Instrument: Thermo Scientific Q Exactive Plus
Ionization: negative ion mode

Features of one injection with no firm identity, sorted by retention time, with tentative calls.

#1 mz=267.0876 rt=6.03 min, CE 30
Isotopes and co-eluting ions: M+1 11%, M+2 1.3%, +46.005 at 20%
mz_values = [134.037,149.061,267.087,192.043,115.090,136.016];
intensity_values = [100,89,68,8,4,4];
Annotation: Tentatively COc1cc(C=CC(=O)O)ccc1OCC(O)CO (C13H16O6, [M-H]-). Class: Cinnamic acids and derivatives.
Annotated peaks: 267.087 precursor; 149.061 C9H9O2-; 134.037 C8H6O2-•
Ranked candidates for C13H16O6 [M-H]-: COc1cc(C=CC(=O)O)ccc1OCC(O)CO (0.68); 1-feruloyl-glycerol, COc1cc(C=CC(=O)OCC(O)CO)ccc1O (0.03); none of these (0.29)

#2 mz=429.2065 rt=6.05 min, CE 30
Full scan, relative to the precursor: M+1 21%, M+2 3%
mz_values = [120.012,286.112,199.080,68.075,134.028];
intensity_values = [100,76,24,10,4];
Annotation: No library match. Formula candidates: C20H33N2O6S- 0.85. Top candidate: [M-H]- of C20H34N2O6S. Assuming C20H33N2O6S-: fragments: 286.112 C13H20NO4S-, 199.080 C10H15O2S-, 134.028 C4H8NO2S-, 120.012 C3H6NO2S-.

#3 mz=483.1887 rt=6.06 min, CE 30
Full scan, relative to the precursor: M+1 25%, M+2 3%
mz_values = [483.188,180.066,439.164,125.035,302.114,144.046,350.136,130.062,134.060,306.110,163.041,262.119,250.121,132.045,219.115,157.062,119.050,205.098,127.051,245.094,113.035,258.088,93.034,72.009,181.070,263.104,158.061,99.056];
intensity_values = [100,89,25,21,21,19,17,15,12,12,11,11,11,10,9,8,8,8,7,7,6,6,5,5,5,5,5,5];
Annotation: Best ion formula, uncertain: C24H27N4O7-.
Annotated peaks: 483.188 precursor; 350.136 C16H20N3O6-; 306.110 C14H16N3O5-; 302.114 C15H16N3O4-; 263.104 C13H15N2O4-; 258.088 C13H12N3O3-; 250.121 C14H18O4-•; 245.094 C13H13N2O3-; 205.098 C11H13N2O2-; 180.066 C9H10NO3-; 163.041 C9H7O3-; 158.061 C10H8NO-; 157.062 C6H9N2O3-; 144.046 C9H6NO-; 134.060 C8H8NO-; 132.045 C8H6NO-; 130.062 C4H8N3O2-; 127.051 C5H7N2O2-; 125.035 C5H5N2O2-; 119.050 C8H7O-; 113.035 C4H5N2O2-; 99.056 C4H7N2O-; 93.034 C6H5O-; 72.009 C2H2NO2-
